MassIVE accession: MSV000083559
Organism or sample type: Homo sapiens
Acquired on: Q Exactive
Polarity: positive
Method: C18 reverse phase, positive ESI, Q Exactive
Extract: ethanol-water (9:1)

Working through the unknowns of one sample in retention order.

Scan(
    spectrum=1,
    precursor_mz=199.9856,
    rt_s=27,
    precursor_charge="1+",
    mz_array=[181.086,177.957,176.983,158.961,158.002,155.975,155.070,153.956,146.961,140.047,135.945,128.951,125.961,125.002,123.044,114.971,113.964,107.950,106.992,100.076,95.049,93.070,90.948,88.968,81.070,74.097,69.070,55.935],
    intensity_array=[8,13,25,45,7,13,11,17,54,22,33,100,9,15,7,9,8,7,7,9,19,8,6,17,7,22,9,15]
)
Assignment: Reads as inorganic or metal-containing ion. Estimated probability 0.80.

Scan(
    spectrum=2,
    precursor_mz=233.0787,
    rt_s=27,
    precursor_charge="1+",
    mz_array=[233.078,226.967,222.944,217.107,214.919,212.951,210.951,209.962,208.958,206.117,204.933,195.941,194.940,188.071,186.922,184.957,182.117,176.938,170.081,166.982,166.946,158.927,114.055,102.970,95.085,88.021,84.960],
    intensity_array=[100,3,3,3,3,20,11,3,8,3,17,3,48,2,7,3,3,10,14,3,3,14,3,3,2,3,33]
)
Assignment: Reads as inorganic or metal-containing ion. A better scan would help confirm this. Estimated probability 0.78.

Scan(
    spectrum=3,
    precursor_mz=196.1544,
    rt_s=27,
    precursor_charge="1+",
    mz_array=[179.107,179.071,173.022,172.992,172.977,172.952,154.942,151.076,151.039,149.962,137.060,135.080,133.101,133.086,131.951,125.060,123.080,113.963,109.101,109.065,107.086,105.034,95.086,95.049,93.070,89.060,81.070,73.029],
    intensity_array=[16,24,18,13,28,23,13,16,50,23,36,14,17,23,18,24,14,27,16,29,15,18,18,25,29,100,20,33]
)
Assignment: C8H22NO4+; most likely C8H18O4 as [M+NH4]+. No structure assigned. Some main peaks are unassigned, so the spectrum may be mixed.

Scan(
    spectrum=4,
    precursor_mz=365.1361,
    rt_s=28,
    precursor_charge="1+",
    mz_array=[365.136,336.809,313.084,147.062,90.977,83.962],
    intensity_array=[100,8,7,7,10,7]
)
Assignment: Ion formula C20H22NaO5+; adduct and structure open. This ion alone may not settle the call.

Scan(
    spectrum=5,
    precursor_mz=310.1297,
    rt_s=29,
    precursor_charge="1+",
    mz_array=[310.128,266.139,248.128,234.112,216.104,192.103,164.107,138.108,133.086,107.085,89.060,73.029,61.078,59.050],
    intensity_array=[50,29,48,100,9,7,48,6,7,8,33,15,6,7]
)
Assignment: Losses from the precursor: CO2 to 266.139. Fragments with one fitting formula: 164.107 C10H14NO+, 107.085 C8H11+, 89.060 C4H9O2+, 73.029 C3H5O2+, 59.050 C3H7O+. Commonly read as 89.060 (polyethylene glycol unit), though other structures fit. Formula candidates: C15H20NO6+, score 0.45.

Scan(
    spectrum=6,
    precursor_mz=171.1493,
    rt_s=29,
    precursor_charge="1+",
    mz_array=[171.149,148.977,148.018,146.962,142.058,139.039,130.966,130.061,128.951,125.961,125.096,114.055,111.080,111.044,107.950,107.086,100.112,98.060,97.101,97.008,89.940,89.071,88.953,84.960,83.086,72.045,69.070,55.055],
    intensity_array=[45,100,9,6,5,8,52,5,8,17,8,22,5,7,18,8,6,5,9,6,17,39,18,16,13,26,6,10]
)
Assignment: Tentative composition C9H19N2O+. Some main peaks are unassigned, so the spectrum may be mixed.

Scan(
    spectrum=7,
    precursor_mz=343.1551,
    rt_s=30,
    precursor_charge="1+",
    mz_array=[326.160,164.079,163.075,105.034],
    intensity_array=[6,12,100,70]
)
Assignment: [M+H]+ of C20H22O5; best candidate, uncertain: Di(propylene glycol) dibenzoate, CC(COCC(C)OC(=O)c1ccccc1)OC(=O)c1ccccc1. Likely class: Benzene and substituted derivatives. Estimated probability 0.61.
Ranked candidates for C20H22O5 [M+H]+: 0.61 Di(propylene glycol) dibenzoate, CC(COCC(C)OC(=O)c1ccccc1)OC(=O)c1ccccc1 | 0.11 2-(2-benzoyloxypropoxy)propyl benzoate, CC(COC(=O)c1ccccc1)OCC(C)OC(=O)c1ccccc1 | 0.10 3-(3-benzoyloxypropoxy)propyl benzoate, O=C(OCCCOCCCOC(=O)c1ccccc1)c1ccccc1 | 0.09 2-(1-benzoyloxypropan-2-yloxy)propyl benzoate, CC(COC(=O)c1ccccc1)OC(C)COC(=O)c1ccccc1 | 0.09 not listed
Assigned peaks: m/z 105.034 C7H5O+ | m/z 163.075 C10H11O2+

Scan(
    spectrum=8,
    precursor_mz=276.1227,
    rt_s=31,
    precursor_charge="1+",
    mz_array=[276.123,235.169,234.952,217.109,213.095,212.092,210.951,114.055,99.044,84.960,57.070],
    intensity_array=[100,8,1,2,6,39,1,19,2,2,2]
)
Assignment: Formula candidates: C15H18NO4+, score 0.85. If right, neutral C15H17NO4, [M+H]+. Under C15H18NO4+: peaks explained: 212.092 C10H14NO4+, 114.055 C5H8NO2+, 99.044 C5H7O2+, 57.070 C4H9+.

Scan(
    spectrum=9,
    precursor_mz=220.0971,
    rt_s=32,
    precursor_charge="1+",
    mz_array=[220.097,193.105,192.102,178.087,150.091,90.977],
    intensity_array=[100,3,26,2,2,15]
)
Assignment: Tentative composition C12H14NO3+. Estimated probability 0.83.
Assigned peaks: m/z 150.091 C9H12NO+ | m/z 178.087 C10H12NO2+ | m/z 192.102 C11H14NO2+ | m/z 220.097 C12H14NO3+ (precursor)

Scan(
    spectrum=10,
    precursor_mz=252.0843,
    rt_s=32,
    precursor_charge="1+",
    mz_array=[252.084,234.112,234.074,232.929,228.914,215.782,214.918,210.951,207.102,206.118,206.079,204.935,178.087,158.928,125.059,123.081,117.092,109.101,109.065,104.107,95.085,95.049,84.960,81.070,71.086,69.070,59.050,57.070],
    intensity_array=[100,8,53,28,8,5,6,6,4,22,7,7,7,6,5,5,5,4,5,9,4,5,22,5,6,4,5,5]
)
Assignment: Losses from the precursor: H2O to 234.074, CH2O2 to 206.079. Fragments with one fitting formula: 123.081 C8H11O+, 117.092 C6H13O2+, 95.085 C7H11+, 81.070 C6H9+, 71.086 C5H11+, 69.070 C5H9+, 59.050 C3H7O+, 57.070 C4H9+.

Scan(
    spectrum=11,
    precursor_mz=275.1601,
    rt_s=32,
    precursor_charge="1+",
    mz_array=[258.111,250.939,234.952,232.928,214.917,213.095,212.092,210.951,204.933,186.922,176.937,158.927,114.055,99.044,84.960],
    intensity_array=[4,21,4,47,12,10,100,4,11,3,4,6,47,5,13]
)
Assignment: Tentative composition C12H23N2O5+. Estimated probability 0.73.
Assigned peaks: m/z 99.044 C5H7O2+ | m/z 114.055 C5H8NO2+ | m/z 212.092 C10H14NO4+

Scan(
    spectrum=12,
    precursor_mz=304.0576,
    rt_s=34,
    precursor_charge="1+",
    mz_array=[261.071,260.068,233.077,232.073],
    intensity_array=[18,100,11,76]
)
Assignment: Tentative composition C16H11NNaO4+. Estimated probability 0.57.
Ranked candidates for C16H11NO4 [M+Na]+: 0.06 O=C(O)C(=O)N1c2ccccc2CC(=O)c2ccccc21 (in silico) | 0.04 O=C(O)C(=O)N1c2ccccc2C2OC2c2ccccc21 (in silico) | 0.90 not listed
Assigned peaks: m/z 232.073 C14H11NNaO+ | m/z 260.068 C15H11NNaO2+

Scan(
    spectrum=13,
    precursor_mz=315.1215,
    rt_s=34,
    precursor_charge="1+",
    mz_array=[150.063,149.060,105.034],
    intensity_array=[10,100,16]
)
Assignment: Likely Diethylene glycol dibenzoate, O=C(OCCOCCOC(=O)c1ccccc1)c1ccccc1 (C18H18O5, [M+H]+). Estimated probability 0.84.
Ranked candidates for C18H18O5 [M+H]+: 0.84 Diethylene glycol dibenzoate, O=C(OCCOCCOC(=O)c1ccccc1)c1ccccc1 | 0.16 not listed
Assigned peaks: m/z 105.034 C7H5O+ benzoyl | m/z 149.060 C9H9O2+

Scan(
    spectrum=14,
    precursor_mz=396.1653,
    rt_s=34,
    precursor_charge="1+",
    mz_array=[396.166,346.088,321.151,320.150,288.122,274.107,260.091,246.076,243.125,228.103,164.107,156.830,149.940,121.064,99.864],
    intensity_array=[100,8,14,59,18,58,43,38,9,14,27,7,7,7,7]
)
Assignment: Tentative composition C19H26NO8+. Estimated probability 0.65.
Assigned peaks: m/z 121.064 C8H9O+ | m/z 164.107 C10H14NO+ | m/z 228.103 C14H14NO2+ | m/z 243.125 C15H17NO2+• | m/z 246.076 C13H12NO4+ | m/z 260.091 C14H14NO4+ | m/z 274.107 C15H16NO4+ | m/z 288.122 C16H18NO4+ | m/z 320.150 C17H22NO5+ | m/z 396.166 C19H26NO8+ (precursor)

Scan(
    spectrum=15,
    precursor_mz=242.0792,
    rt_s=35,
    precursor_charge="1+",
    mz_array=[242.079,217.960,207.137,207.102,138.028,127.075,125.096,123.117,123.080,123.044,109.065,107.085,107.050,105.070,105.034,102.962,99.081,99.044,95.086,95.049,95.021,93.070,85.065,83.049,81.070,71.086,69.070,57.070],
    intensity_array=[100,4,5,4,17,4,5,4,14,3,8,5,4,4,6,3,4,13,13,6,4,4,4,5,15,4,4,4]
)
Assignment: Tentative composition C12H13NNaO3+. A better scan would help confirm this. Estimated probability 0.73.
Assigned peaks: m/z 57.070 C4H9+ | m/z 69.070 C5H9+ | m/z 81.070 C6H9+ | m/z 83.049 C5H7O+ | m/z 85.065 C5H9O+ | m/z 93.070 C7H9+ | m/z 95.049 C6H7O+ | m/z 95.086 C7H11+ | m/z 99.044 C5H7O2+ | m/z 99.081 C6H11O+ | m/z 105.034 C7H5O+ | m/z 105.070 C8H9+ | m/z 107.050 C7H7O+ | m/z 107.085 C8H11+ | m/z 109.065 C7H9O+ | m/z 123.044 C7H7O2+ | m/z 123.080 C8H11O+ | m/z 127.075 C7H11O2+ | m/z 242.079 C12H13NNaO3+ (precursor)

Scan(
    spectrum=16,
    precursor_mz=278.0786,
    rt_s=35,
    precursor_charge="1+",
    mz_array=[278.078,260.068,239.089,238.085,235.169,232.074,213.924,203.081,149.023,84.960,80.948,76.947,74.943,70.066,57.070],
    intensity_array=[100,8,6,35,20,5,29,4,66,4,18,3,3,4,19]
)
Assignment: Losses from the precursor: H2O to 260.068. Fragments with one fitting formula: 70.066 C4H8N+, 57.070 C4H9+.

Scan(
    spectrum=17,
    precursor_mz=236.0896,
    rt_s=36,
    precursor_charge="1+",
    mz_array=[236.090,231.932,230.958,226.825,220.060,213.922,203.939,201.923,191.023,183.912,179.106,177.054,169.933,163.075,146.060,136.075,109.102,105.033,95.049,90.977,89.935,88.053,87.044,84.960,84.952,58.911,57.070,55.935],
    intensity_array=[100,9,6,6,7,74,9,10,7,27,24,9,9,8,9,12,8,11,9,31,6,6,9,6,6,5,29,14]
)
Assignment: Fragments with one fitting formula: 109.102 C8H13+, 87.044 C4H7O2+, 57.070 C4H9+.

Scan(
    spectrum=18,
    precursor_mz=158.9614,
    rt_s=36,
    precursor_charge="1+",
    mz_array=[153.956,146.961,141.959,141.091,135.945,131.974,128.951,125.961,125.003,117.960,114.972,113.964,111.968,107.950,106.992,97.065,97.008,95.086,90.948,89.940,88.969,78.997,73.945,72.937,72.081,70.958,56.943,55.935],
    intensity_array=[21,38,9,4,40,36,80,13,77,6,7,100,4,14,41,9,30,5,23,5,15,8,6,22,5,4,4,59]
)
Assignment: Reads as inorganic or metal-containing ion. Estimated probability 0.80.

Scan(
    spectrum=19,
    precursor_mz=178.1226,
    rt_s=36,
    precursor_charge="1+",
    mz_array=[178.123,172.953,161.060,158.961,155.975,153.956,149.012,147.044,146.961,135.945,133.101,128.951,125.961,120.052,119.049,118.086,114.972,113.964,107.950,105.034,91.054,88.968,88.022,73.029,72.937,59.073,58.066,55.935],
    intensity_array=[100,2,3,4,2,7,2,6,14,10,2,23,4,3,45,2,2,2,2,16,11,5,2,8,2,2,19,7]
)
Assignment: Likely trimethyl(phenacyl)azanium, C[N+](C)(C)CC(=O)c1ccccc1 (C11H16NO, [M]+). Estimated probability 0.75.
Ranked candidates for C11H16NO [M]+: 0.75 trimethyl(phenacyl)azanium, C[N+](C)(C)CC(=O)c1ccccc1 | 0.25 not listed
Assigned peaks: m/z 58.066 C3H8N+ dimethyliminium | m/z 91.054 C7H7+ | m/z 105.034 C7H5O+ benzoyl | m/z 119.049 C8H7O+ | m/z 133.101 C10H13+ | m/z 178.123 C11H16NO+ (precursor)
